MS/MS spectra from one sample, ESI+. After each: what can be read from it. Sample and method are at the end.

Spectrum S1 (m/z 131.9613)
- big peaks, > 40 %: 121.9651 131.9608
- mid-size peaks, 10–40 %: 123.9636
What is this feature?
Reads as inorganic or metal-containing ion. This scan alone may not settle the call. Eluted at 14.2 min.

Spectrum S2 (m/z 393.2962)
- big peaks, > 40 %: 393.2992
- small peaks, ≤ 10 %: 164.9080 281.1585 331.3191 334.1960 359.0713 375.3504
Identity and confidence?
Ion formula probably C22H42NaO4+. Another ion of the same compound would help confirm this. Eluted at 11.5 min.

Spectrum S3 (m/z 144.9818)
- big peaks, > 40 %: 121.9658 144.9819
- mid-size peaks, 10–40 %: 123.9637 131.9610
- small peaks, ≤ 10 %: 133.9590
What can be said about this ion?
Reads as inorganic or metal-containing ion. Eluted at 14.2 min.

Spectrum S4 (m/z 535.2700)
- big peaks, > 40 %: 535.2704 [C33H35N4O3+ (precursor)]
- mid-size peaks, 10–40 %: 447.2181 [C29H27N4O+ (C4H8O2 lost)]
- small peaks, ≤ 10 %: 226.9503 265.1685 [C18H21N2+] 303.1675 [C17H23N2O3+] 397.2991 405.2044 [C27H25N4+] 419.1984 [C30H27O2+] 419.2283 [C26H31N2O3+] 420.2158 433.2367 [C29H29N4+] 434.2106 [C30H28NO2+] 435.2571 436.2498 449.2609 [C31H33N2O+ (C2H2N2O2 lost)] 461.2330 [C30H29N4O+ (C3H6O2 lost)] 507.2758 [C32H35N4O2+ (CO lost)] 508.2880
Identity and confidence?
Ion formula probably C33H35N4O3+. Class: Tetrapyrroles and derivatives. Eluted at 10.3 min.

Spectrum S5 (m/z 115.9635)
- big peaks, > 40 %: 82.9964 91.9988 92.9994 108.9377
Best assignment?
Reads as inorganic or metal-containing ion. This scan alone may not settle the call. Eluted at 11.3 min.

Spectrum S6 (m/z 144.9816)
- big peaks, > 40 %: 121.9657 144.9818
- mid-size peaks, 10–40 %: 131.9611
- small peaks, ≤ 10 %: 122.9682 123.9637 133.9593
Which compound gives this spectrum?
Reads as inorganic or metal-containing ion. Eluted at 10.9 min.

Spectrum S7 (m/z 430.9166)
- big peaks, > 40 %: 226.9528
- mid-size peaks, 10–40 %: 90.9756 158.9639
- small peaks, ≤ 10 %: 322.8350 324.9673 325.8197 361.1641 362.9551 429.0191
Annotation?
Reads as inorganic or metal-containing ion. Eluted at 14.6 min.

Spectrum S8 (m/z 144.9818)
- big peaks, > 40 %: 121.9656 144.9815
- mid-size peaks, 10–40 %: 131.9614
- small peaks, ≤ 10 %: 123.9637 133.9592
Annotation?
Reads as inorganic or metal-containing ion. Eluted at 13.6 min.

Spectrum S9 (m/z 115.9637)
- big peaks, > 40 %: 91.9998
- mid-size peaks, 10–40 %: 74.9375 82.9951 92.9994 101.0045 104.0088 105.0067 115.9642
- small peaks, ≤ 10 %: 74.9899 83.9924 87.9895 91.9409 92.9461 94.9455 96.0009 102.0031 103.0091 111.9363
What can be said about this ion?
Reads as inorganic or metal-containing ion. This scan alone may not settle the call. Eluted at 14.7 min.

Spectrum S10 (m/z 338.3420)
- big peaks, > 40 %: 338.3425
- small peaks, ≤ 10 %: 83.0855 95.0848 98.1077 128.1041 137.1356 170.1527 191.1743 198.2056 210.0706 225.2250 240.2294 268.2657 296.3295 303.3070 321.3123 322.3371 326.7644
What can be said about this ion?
Ion formula probably C22H44NO+. Eluted at 11.4 min.

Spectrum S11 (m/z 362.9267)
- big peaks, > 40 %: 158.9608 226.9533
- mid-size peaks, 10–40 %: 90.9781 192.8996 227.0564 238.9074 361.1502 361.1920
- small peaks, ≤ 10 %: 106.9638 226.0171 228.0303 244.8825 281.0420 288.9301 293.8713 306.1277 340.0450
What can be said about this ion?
Reads as inorganic or metal-containing ion. Eluted at 14.6 min.

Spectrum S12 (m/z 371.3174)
- big peaks, > 40 %: 129.0539 [C6H9O3+]
- mid-size peaks, 10–40 %: 130.0601 147.0552 259.1914 [C14H27O4+]
- small peaks, ≤ 10 %: 101.0640 111.0411 129.0306 129.0859 148.0674 176.0609 224.8945 242.1980 245.9799 265.9242 301.2062 341.8381 369.2003 369.2553
Identity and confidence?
Ion formula probably C22H43O4+. Eluted at 11.5 min.

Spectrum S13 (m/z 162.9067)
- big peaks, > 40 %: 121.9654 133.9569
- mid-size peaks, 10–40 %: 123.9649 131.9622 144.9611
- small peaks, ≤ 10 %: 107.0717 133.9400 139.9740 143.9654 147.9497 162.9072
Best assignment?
Reads as inorganic or metal-containing ion. Eluted at 12.0 min.

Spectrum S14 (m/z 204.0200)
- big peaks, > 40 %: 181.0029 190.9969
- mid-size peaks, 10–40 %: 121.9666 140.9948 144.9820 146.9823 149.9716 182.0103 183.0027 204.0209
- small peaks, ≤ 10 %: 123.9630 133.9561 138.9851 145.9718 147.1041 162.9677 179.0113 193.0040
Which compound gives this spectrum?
Probably not a sample metabolite as such: iron adduct ion, FeC5H12N2O3+. Eluted at 14.6 min.

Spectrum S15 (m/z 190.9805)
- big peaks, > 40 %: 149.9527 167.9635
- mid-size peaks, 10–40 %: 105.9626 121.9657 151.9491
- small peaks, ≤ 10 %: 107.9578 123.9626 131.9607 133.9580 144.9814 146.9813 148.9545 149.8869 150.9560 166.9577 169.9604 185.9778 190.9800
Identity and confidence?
Reads as inorganic or metal-containing ion. Eluted at 14.6 min.

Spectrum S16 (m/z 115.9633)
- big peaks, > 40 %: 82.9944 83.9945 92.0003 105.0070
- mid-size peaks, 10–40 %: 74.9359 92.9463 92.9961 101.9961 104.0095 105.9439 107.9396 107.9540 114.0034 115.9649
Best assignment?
Reads as inorganic or metal-containing ion. This scan alone may not settle the call. Eluted at 10.8 min.

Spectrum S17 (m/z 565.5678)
- big peaks, > 40 %: 282.2792 [C18H36NO+] 310.3111 [C20H40NO+] 565.5664 [C36H73N2O2+ (precursor)]
- mid-size peaks, 10–40 %: 281.2938 [C18H37N2+] 283.2832 309.3266 [C20H41N2+] 311.3141 327.3313
- small peaks, ≤ 10 %: 125.0877 133.9729 135.1153 233.0380 299.3048 [C18H39N2O+] 300.3074 312.3178 313.7638 328.3436 403.1638
Identity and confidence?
Likely N-[2-(hexadecanoylamino)ethyl]octadecanamide, CCCCCCCCCCCCCCCCCC(=O)NCCNC(=O)CCCCCCCCCCCCCCC or a close isomer (C36H72N2O2, [M+H]+). Eluted at 13.2 min.
Candidates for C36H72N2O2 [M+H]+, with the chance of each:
N-[2-(hexadecanoylamino)ethyl]octadecanamide, CCCCCCCCCCCCCCCCCC(=O)NCCNC(=O)CCCCCCCCCCCCCCC 72%
not listed 28%

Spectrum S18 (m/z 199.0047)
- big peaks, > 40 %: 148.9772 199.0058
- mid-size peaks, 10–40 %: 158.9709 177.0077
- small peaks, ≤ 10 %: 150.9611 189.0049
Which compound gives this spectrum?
Reads as inorganic or metal-containing ion. This scan alone may not settle the call. Eluted at 14.5 min.

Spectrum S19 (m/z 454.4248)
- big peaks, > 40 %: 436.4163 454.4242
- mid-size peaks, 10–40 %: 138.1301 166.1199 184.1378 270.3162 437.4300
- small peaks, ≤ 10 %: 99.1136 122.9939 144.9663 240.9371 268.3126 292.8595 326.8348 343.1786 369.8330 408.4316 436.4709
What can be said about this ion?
Ion formula probably C28H56NO3+. Eluted at 11.4 min.

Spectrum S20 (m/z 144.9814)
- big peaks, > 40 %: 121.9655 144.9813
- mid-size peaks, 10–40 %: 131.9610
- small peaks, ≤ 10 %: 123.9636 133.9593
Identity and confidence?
Reads as inorganic or metal-containing ion. Eluted at 11.8 min.

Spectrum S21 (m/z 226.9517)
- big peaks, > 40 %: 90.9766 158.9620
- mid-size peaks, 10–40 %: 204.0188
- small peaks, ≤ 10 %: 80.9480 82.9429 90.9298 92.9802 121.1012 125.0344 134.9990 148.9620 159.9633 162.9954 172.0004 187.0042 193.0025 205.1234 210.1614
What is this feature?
Reads as inorganic or metal-containing ion. Eluted at 14.5 min.

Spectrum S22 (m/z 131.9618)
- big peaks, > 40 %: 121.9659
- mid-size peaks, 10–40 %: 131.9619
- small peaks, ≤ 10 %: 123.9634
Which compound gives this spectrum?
Reads as inorganic or metal-containing ion. This scan alone may not settle the call. Eluted at 10.4 min.

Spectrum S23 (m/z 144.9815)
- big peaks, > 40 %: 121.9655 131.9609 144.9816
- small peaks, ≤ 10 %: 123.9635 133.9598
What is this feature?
Reads as inorganic or metal-containing ion. Eluted at 12.5 min.

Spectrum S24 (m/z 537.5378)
- big peaks, > 40 %: 282.2799 [C18H36NO+] 537.5345 [C34H69N2O2+ (precursor)]
- mid-size peaks, 10–40 %: 281.2956 [C18H37N2+] 283.2852 299.3099
- small peaks, ≤ 10 %: 282.1314 284.2895 294.8004 300.3091 310.3122 489.8171
Best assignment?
C34H69N2O2+; most likely C34H68N2O2 as [M+H]+. No structure assigned. This scan alone may not settle the call. Eluted at 14.2 min.
Candidates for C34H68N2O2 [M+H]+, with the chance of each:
N-[2-(hexadecanoylamino)ethyl]hexadecanamide, CCCCCCCCCCCCCCCC(=O)NCCNC(=O)CCCCCCCCCCCCCCC 45%
not listed 55%

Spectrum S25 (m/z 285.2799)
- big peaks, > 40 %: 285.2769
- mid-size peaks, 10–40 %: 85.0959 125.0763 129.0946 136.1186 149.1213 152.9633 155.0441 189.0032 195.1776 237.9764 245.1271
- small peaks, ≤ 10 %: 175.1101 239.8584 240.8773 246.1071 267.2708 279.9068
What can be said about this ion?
The ion is C18H37O2+. This scan alone may not settle the call. Some main peaks are unassigned, so the spectrum may be mixed. Eluted at 11.1 min.

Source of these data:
Source: Citrus sinensis
MS platform: maXis 4G
Strain: Valencia orange
Material: leaf
Extract: ethanol
Study: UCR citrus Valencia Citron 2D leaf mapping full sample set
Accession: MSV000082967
